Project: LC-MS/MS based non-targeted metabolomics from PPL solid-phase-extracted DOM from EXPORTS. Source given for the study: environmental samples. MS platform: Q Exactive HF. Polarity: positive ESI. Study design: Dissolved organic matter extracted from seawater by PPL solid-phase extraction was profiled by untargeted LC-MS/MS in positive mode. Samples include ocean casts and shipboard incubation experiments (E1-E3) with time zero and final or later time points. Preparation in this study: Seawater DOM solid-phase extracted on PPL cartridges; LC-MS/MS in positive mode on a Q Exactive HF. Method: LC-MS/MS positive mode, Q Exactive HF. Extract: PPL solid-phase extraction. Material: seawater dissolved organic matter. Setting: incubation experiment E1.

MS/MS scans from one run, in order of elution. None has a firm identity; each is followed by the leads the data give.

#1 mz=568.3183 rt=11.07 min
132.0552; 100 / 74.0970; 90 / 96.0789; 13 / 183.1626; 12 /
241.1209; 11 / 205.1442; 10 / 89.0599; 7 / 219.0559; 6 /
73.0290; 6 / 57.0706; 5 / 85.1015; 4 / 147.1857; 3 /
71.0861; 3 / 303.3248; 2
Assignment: Fragments with one fitting formula: 89.0599 C4H9O2+, 74.0970 C4H12N+, 73.0290 C3H5O2+. Formula candidates: C30H47N3NaO4S+ (79% of fragment height). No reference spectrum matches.

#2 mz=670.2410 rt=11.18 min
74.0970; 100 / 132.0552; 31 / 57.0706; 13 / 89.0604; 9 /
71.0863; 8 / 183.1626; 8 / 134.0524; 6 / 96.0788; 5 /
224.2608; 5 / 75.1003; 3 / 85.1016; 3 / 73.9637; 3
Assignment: Fragments with one fitting formula: 89.0604 C4H9O2+, 74.0970 C4H12N+. No confident formula. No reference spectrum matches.

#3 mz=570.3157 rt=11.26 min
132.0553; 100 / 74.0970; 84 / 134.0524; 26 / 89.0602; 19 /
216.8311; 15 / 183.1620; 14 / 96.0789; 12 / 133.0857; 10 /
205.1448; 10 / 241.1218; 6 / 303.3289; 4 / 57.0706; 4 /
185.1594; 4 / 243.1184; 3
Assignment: Fragments with one fitting formula: 89.0602 C4H9O2+, 74.0970 C4H12N+. Commonly read as 89.0602 (polyethylene glycol unit), though other structures fit. No confident formula. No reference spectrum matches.

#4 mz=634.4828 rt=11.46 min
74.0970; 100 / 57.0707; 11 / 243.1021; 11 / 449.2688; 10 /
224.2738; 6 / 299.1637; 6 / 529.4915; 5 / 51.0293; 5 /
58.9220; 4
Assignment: Fragments with one fitting formula: 74.0970 C4H12N+. Formula candidates: C41H64NO4+ (53% of fragment height). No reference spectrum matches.

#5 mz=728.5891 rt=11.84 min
89.0602; 100 / 133.0862; 33 / 71.0861; 26 C5H11+ / 57.0705; 22 C4H9+ /
74.0971; 16 / 85.1018; 15 C6H13+ / 177.1124; 10 / 87.0447; 8 C4H7O2+ /
183.1631; 8 / 73.0657; 7 C4H9O+ / 224.2512; 7 / 64.9779; 6 /
97.1014; 6 C7H13+ / 478.0046; 5
Assignment: [M+NH4]+ of C38H78O11; a weak lead is CCCCCCCCCCCCCCCCCCOCCOCCOCCOCCOCCOCCOCCOCCOCCOCCO or something close to it. Class: Organooxygen compounds. (p = 0.67).
Chance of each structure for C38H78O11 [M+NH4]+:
  CCCCCCCCCCCCCCCCCCOCCOCCOCCOCCOCCOCCOCCOCCOCCOCCO 67%
  other 33%

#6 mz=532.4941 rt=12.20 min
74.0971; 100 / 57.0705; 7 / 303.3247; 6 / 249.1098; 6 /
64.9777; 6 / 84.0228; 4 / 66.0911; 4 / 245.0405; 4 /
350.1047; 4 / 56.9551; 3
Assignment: Fragments with one fitting formula: 74.0971 C4H12N+, 57.0705 C4H9+. Formula candidates: C31H66NO5+ (43% of fragment height). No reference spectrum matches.

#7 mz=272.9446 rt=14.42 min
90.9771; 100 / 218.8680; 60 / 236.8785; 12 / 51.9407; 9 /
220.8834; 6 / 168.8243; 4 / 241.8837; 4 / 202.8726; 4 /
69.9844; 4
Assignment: Likely inorganic or metal-containing ion. (p = 0.65)
